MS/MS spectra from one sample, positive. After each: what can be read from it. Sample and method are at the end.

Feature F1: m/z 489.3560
x=107.085 y=12 = C8H11+; x=109.101 y=10 = C8H13+; x=119.084 y=15; x=121.101 y=20; x=123.081 y=11 = C8H11O+; x=123.116 y=14 = C9H15+; x=133.100 y=17; x=135.081 y=10 = C9H11O+; x=135.117 y=18 = C10H15+; x=139.110 y=8; x=145.100 y=15; x=147.080 y=8 = C10H11O+; x=147.116 y=15; x=149.096 y=9 = C10H13O+; x=149.132 y=11 = C11H17+; x=159.116 y=16 = C12H15+; x=161.095 y=8; x=161.132 y=10 = C12H17+; x=163.112 y=11 = C11H15O+; x=165.091 y=8 = C10H13O2+; x=171.115 y=8; x=173.134 y=14; x=175.112 y=8 = C12H15O+; x=175.146 y=21; x=185.132 y=12 = C14H17+; x=187.147 y=28 = C14H19+; x=189.127 y=9 = C13H17O+; x=199.148 y=10 = C15H19+; x=201.127 y=8 = C14H17O+; x=205.122 y=9 = C13H17O2+; x=205.159 y=16 = C14H21O+; x=215.140 y=10; x=247.167 y=9; x=267.169 y=9; x=471.344 y=12; x=489.355 y=100 = precursor
ID: C30H49O5+; most likely C30H48O5 as [M+H]+. No structure assigned. Observed at 247 s.
Structure candidates for C30H48O5 [M+H]+, most likely first: euscaphic acid, CC1CCC2(C(=O)O)CCC3(C)C(=CCC4C5(C)CC(O)C(O)C(C)(C)C5CCC43C)C2C1(C)O 36% | something else 64%

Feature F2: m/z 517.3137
x=95.085 y=46 = C7H11+; x=107.085 y=67 = C8H11+; x=119.087 y=39; x=121.101 y=33; x=135.081 y=39 = C9H11O+; x=145.099 y=35; x=147.079 y=32; x=147.117 y=30; x=149.096 y=61 = C10H13O+; x=159.116 y=51 = C12H15+; x=163.112 y=36 = C11H15O+; x=173.095 y=31; x=173.130 y=91; x=175.112 y=51 = C12H15O+; x=175.147 y=31; x=183.114 y=46; x=185.131 y=31; x=189.090 y=32 = C12H13O2+; x=189.127 y=57 = C13H17O+; x=191.142 y=38 = C13H19O+; x=199.107 y=33; x=199.145 y=33; x=201.130 y=31; x=203.105 y=34 = C11H16NaO2+; x=205.122 y=30 = C13H17O2+; x=213.125 y=31 = C13H18NaO+; x=215.141 y=43 = C13H20NaO+; x=219.135 y=36 = C12H20NaO2+; x=235.139 y=29; x=463.280 y=39; x=481.296 y=60; x=499.271 y=33; x=499.303 y=36 = C28H44NaO6+ (H2O lost); x=501.285 y=30; x=515.296 y=29; x=517.316 y=100 = precursor
ID: Ion formula probably C28H46NaO7+. A better scan would help confirm this. Observed at 248 s.

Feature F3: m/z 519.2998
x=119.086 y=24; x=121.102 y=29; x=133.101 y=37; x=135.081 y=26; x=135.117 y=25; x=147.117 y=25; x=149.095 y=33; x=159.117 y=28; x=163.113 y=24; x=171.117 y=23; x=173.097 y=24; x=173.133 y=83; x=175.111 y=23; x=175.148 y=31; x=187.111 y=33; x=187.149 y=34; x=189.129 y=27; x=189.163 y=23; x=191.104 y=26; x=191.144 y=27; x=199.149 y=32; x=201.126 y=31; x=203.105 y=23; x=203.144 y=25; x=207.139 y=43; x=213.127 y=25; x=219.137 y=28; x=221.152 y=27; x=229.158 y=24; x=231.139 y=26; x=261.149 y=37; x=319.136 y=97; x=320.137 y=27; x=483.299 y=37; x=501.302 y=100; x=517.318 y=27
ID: By mass alone: 171.117 C13H15+, 159.117 C12H15+, 135.117 C10H15+, 119.086 C9H11+. Formula: undetermined. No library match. Observed at 238 s.

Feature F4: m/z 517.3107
x=107.087 y=66; x=109.064 y=51 = C7H9O+; x=121.104 y=53; x=123.080 y=72 = C8H11O+; x=125.094 y=54 = C6H14NaO+; x=137.094 y=55 = C7H14NaO+; x=145.101 y=91; x=147.081 y=65 = C10H11O+; x=147.116 y=76; x=149.098 y=62; x=159.116 y=78 = C12H15+; x=161.093 y=100 = C9H14NaO+; x=163.113 y=88; x=171.116 y=62 = C13H15+; x=173.130 y=100; x=177.128 y=62; x=183.103 y=57; x=185.096 y=56 = C13H13O+; x=185.129 y=62; x=187.114 y=71; x=189.089 y=67 = C10H14NaO2+; x=189.127 y=62 = C13H17O+; x=191.107 y=56 = C12H15O2+; x=197.130 y=56; x=199.112 y=52 = C14H15O+; x=201.126 y=65 = C14H17O+; x=203.140 y=54 = C12H20NaO+; x=205.124 y=94; x=209.115 y=51 = C10H18NaO3+; x=215.143 y=73 = C15H19O+; x=217.122 y=80 = C14H17O2+; x=221.118 y=54 = C13H17O3+; x=225.129 y=51; x=497.284 y=61; x=501.326 y=54; x=515.230 y=50
ID: Ion formula probably C28H46NaO7+. A better scan would help confirm this. Observed at 244 s.

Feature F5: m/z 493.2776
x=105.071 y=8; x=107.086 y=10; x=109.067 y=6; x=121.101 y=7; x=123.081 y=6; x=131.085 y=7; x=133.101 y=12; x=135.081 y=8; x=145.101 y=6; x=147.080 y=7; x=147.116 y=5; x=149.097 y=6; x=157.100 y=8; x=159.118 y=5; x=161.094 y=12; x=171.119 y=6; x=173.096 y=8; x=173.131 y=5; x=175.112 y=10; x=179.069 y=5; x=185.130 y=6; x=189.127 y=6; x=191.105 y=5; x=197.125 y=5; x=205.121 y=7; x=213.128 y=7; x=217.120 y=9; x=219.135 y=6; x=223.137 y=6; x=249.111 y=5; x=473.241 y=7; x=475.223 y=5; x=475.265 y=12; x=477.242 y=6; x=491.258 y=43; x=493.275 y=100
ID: By mass alone: 135.081 C9H11O+, 131.085 C10H11+, 123.081 C8H11O+, 107.086 C8H11+. Formula: undetermined. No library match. Observed at 237 s.

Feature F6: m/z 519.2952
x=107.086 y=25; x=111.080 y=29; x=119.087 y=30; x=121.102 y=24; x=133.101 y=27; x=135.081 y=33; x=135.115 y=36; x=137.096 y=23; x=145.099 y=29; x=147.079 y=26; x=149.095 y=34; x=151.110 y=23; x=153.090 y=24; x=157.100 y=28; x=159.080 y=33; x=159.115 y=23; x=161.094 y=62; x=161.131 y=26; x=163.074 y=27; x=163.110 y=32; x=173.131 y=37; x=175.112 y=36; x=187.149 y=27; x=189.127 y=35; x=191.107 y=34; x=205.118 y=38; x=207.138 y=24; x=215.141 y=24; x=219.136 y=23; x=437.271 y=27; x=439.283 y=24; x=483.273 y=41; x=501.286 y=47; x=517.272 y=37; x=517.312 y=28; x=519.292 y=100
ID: Ion formula C29H43O8+; adduct and structure open. Observed at 237 s.

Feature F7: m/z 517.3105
x=109.100 y=46 = C8H13+; x=119.084 y=45; x=123.082 y=60; x=133.103 y=59; x=145.101 y=70; x=147.115 y=42; x=149.097 y=75; x=157.101 y=40 = C12H13+; x=159.117 y=44 = C12H15+; x=161.096 y=51 = C11H13O+; x=165.092 y=44; x=167.105 y=39; x=173.132 y=92; x=175.112 y=57 = C12H15O+; x=175.148 y=43 = C13H19+; x=179.106 y=44 = C11H15O2+; x=183.100 y=43 = C8H16NaO3+; x=185.130 y=44; x=187.112 y=42 = C13H15O+; x=189.088 y=55 = C10H14NaO2+; x=191.105 y=50 = C10H16NaO2+; x=193.123 y=41; x=201.129 y=58; x=203.105 y=47 = C11H16NaO2+; x=211.134 y=39; x=213.126 y=39 = C15H17O+; x=215.105 y=39; x=215.141 y=60 = C13H20NaO+; x=219.135 y=52 = C12H20NaO2+; x=227.143 y=50 = C16H19O+; x=229.158 y=48 = C16H21O+; x=231.137 y=51 = C15H19O2+; x=469.298 y=58; x=497.287 y=53; x=501.280 y=41 = C27H42NaO7+ (CH4 lost); x=515.299 y=100
ID: Ion formula probably C28H46NaO7+. A better scan would help confirm this. Observed at 246 s.

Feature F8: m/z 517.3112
x=121.102 y=38; x=123.116 y=29 = C9H15+; x=125.097 y=28 = C8H13O+; x=133.101 y=36; x=135.082 y=25; x=147.117 y=31; x=149.095 y=27 = C10H13O+; x=159.117 y=30 = C12H15+; x=161.094 y=43 = C9H14NaO+; x=161.132 y=45 = C12H17+; x=163.112 y=27 = C11H15O+; x=165.128 y=25; x=173.133 y=41; x=175.147 y=29 = C13H19+; x=187.110 y=40; x=189.125 y=35 = C11H18NaO+; x=191.107 y=27 = C12H15O2+; x=191.143 y=27 = C13H19O+; x=201.127 y=24 = C14H17O+; x=203.144 y=31; x=205.123 y=37; x=209.132 y=32 = C16H17+; x=215.108 y=25; x=215.142 y=26 = C15H19O+; x=217.123 y=31 = C14H17O2+; x=219.141 y=37; x=225.124 y=25 = C14H18NaO+; x=233.150 y=24 = C13H22NaO2+; x=453.299 y=27 = C27H42NaO4+ (CH2O2 + H2O lost); x=471.310 y=24 = C27H44NaO5+ (CH2O2 lost); x=481.289 y=24; x=497.290 y=25; x=499.268 y=25; x=499.302 y=28 = C28H44NaO6+ (H2O lost); x=515.296 y=43; x=517.310 y=100 = precursor
ID: Ion formula probably C28H46NaO7+. A better scan would help confirm this. Observed at 250 s.

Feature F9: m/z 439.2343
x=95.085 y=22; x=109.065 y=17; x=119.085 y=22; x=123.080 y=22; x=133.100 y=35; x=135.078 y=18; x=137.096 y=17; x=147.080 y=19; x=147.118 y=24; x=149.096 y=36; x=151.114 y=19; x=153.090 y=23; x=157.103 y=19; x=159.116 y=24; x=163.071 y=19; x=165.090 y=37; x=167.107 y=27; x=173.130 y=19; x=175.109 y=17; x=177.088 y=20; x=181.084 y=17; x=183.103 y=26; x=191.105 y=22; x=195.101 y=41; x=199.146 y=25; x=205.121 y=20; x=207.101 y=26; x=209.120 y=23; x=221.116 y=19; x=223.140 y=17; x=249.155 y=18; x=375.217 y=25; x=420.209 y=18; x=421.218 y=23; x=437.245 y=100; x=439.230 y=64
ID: Neutral losses: CH2O2 + H2O to 375.217. By mass alone: 167.107 C10H15O2+, 149.096 C10H13O+, 119.085 C9H11+, 95.085 C7H11+. Formula: undetermined. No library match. Observed at 236 s.

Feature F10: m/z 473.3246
x=107.085 y=34 = C8H11+; x=119.084 y=27; x=131.086 y=28 = C10H11+; x=133.100 y=38; x=135.079 y=29; x=135.116 y=40 = C10H15+; x=147.116 y=33; x=153.092 y=30 = C9H13O2+; x=159.116 y=45 = C12H15+; x=161.098 y=34; x=173.096 y=30 = C12H13O+; x=173.132 y=33; x=185.131 y=28; x=195.112 y=34; x=199.111 y=54 = C14H15O+; x=199.149 y=27 = C15H19+; x=207.113 y=31; x=209.129 y=27; x=213.126 y=39 = C15H17O+; x=223.114 y=52; x=225.126 y=75 = C16H17O+; x=243.137 y=36 = C16H19O2+; x=247.148 y=47 = C19H19+; x=249.157 y=27; x=251.140 y=49; x=265.159 y=63; x=266.166 y=100 = C19H22O+•; x=267.170 y=50; x=283.168 y=32 = C19H23O2+ (C10H22O3 lost); x=285.184 y=41 = C19H25O2+ (C10H20O3 lost); x=289.137 y=31; x=301.179 y=45 = C19H25O3+ (C10H20O2 lost); x=377.283 y=50 = C27H37O+ (C2H8O4 lost); x=395.292 y=27; x=413.303 y=29 = C27H41O3+ (C2H4O2 lost); x=473.328 y=36 = precursor
ID: Ion formula probably C29H45O5+. A better scan would help confirm this. Observed at 247 s.
Structure candidates for C29H44O5 [M+H]+, most likely first: Hecogenin acetate, CC(=O)OC1CCC2(C)C(CCC3C2CC(=O)C2(C)C3CC3OC4(CCC(C)CO4)C(C)C32)C1 10% | something else 90%

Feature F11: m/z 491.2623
x=107.085 y=14 = C8H11+; x=119.084 y=9 = C9H11+; x=121.101 y=10; x=133.101 y=26; x=135.080 y=8 = C9H11O+; x=145.100 y=17; x=147.079 y=10; x=147.114 y=8; x=149.095 y=10; x=149.132 y=12 = C11H17+; x=159.117 y=10 = C12H15+; x=161.095 y=9; x=161.131 y=9 = C12H17+; x=163.073 y=8 = C8H12NaO2+; x=171.117 y=11 = C13H15+; x=173.097 y=10 = C12H13O+; x=173.131 y=10; x=175.113 y=10; x=179.106 y=9 = C11H15O2+; x=183.111 y=9; x=185.133 y=15 = C14H17+; x=187.110 y=8 = C11H16NaO+; x=187.148 y=10 = C14H19+; x=197.132 y=9 = C15H17+; x=201.127 y=8 = C14H17O+; x=205.158 y=10 = C14H21O+; x=225.124 y=8 = C14H18NaO+; x=231.133 y=8; x=251.143 y=9 = C18H19O+; x=473.260 y=9; x=473.279 y=10; x=475.268 y=8; x=489.243 y=37; x=489.325 y=10; x=489.355 y=10; x=491.259 y=100 = precursor
ID: Ion formula probably C25H40NaO8+. A better scan would help confirm this. Observed at 248 s.

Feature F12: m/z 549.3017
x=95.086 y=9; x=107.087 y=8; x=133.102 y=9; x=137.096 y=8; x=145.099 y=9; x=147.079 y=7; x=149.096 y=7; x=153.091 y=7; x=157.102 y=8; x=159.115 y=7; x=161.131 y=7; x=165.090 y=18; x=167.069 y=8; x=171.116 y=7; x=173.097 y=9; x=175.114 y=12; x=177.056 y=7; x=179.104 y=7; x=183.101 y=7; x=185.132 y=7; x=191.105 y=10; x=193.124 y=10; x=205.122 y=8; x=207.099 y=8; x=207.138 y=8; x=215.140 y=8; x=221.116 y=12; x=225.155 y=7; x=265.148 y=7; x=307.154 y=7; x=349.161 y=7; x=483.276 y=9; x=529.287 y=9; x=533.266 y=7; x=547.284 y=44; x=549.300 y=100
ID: By mass alone: 157.102 C12H13+, 149.096 C10H13O+, 137.096 C9H13O+. Formula: undetermined. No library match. Observed at 251 s.

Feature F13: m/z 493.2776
x=105.072 y=6; x=107.085 y=9 = C8H11+; x=109.101 y=5 = C8H13+; x=119.086 y=6 = C9H11+; x=121.100 y=6; x=123.080 y=8 = C8H11O+; x=133.101 y=8; x=135.079 y=5 = C9H11O+; x=143.086 y=6 = C11H11+; x=145.100 y=5; x=147.080 y=5 = C10H11O+; x=147.115 y=9; x=149.095 y=5 = C10H13O+; x=157.101 y=5 = C12H13+; x=161.096 y=10 = C11H13O+; x=161.133 y=5 = C12H17+; x=165.091 y=6 = C10H13O2+; x=173.095 y=6 = C12H13O+; x=173.131 y=9; x=175.113 y=5; x=175.146 y=4; x=183.115 y=6; x=187.110 y=6; x=187.147 y=5; x=189.126 y=4 = C11H18NaO+; x=193.122 y=4 = C12H17O2+; x=201.126 y=4 = C12H18NaO+; x=203.138 y=9; x=209.131 y=5; x=213.126 y=6 = C13H18NaO+; x=231.135 y=5 = C13H20NaO2+; x=233.153 y=5 = C15H21O2+; x=245.114 y=6 = C13H18NaO3+; x=475.262 y=14; x=491.259 y=41; x=493.274 y=100 = precursor
ID: Ion formula probably C25H42NaO8+. A better scan would help confirm this. Observed at 241 s.

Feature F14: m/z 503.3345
x=109.064 y=36 = C7H9O+; x=109.099 y=33; x=119.086 y=33 = C9H11+; x=121.102 y=48; x=133.100 y=71; x=135.081 y=39 = C9H11O+; x=135.116 y=35 = C10H15+; x=139.074 y=33 = C8H11O2+; x=145.100 y=36; x=149.096 y=67 = C10H13O+; x=159.117 y=95 = C12H15+; x=161.130 y=55; x=163.111 y=36 = C11H15O+; x=171.119 y=48; x=173.095 y=52; x=173.132 y=62; x=175.113 y=42; x=175.147 y=56; x=177.128 y=49 = C12H17O+; x=183.104 y=32; x=187.112 y=44 = C13H15O+; x=187.146 y=36; x=189.090 y=32 = C12H13O2+; x=189.126 y=64 = C13H17O+; x=197.132 y=39 = C15H17+; x=201.126 y=38; x=209.130 y=33; x=213.126 y=52; x=217.120 y=34; x=225.163 y=32 = C17H21+; x=229.118 y=40; x=231.137 y=40 = C15H19O2+; x=233.152 y=42; x=243.138 y=37 = C16H19O2+; x=485.320 y=34; x=503.334 y=100 = precursor
ID: Ion formula probably C30H47O6+. Observed at 243 s.

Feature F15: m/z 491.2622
x=107.086 y=11 = C8H11+; x=109.101 y=12 = C8H13+; x=121.100 y=7; x=133.099 y=11; x=135.116 y=12 = C10H15+; x=137.096 y=8 = C9H13O+; x=147.079 y=9; x=147.115 y=10; x=149.095 y=10 = C10H13O+; x=149.132 y=11 = C11H17+; x=153.089 y=7 = C7H14NaO2+; x=159.117 y=17 = C12H15+; x=161.095 y=11; x=161.132 y=7 = C12H17+; x=163.112 y=12 = C11H15O+; x=165.088 y=8 = C8H14NaO2+; x=173.093 y=8; x=175.111 y=10 = C12H15O+; x=175.148 y=8 = C13H19+; x=177.091 y=9 = C11H13O2+; x=177.127 y=9 = C12H17O+; x=185.130 y=12; x=187.112 y=9 = C13H15O+; x=189.090 y=7 = C12H13O2+; x=189.129 y=11; x=191.109 y=8; x=199.111 y=9 = C14H15O+; x=203.144 y=7 = C14H19O+; x=215.106 y=7 = C14H15O2+; x=217.121 y=8 = C12H18NaO2+; x=217.157 y=8 = C13H22NaO+; x=251.131 y=8; x=283.172 y=8; x=473.250 y=12 = C25H38NaO7+ (H2O lost); x=489.245 y=30; x=491.261 y=100 = precursor
ID: Ion formula probably C25H40NaO8+. A better scan would help confirm this. Observed at 250 s.

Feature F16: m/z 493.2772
x=107.086 y=8 = C8H11+; x=109.066 y=6 = C7H9O+; x=119.085 y=9 = C9H11+; x=121.101 y=8; x=123.080 y=8 = C8H11O+; x=131.083 y=8; x=133.101 y=11; x=135.117 y=6 = C10H15+; x=137.097 y=6 = C9H13O+; x=145.100 y=12; x=147.080 y=6 = C10H11O+; x=147.116 y=6; x=149.094 y=7 = C8H14NaO+; x=159.117 y=15 = C12H15+; x=161.098 y=9; x=163.112 y=6 = C11H15O+; x=165.090 y=9; x=173.132 y=6; x=177.093 y=6; x=183.116 y=8 = C14H15+; x=189.125 y=9 = C11H18NaO+; x=193.121 y=7; x=197.132 y=6 = C15H17+; x=201.127 y=9 = C14H17O+; x=203.142 y=7 = C14H19O+; x=205.123 y=6 = C13H17O2+; x=211.146 y=6; x=229.121 y=6 = C15H17O2+; x=231.135 y=6 = C13H20NaO2+; x=243.136 y=6 = C14H20NaO2+; x=411.285 y=6; x=429.298 y=9; x=433.256 y=8 = C23H38NaO6+ (C2H4O2 lost); x=475.262 y=11; x=491.259 y=47; x=493.275 y=100 = precursor
ID: Ion formula probably C25H42NaO8+. A better scan would help confirm this. Observed at 238 s.

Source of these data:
Organism: Atta texana
Instrument: maXis
Method: C18 reversed phase LC, maXis Q-TOF, ESI positive
Material: fungus garden
Extract: dichloromethane-methanol (2:1)
Setting: fungus garden layer C
Study: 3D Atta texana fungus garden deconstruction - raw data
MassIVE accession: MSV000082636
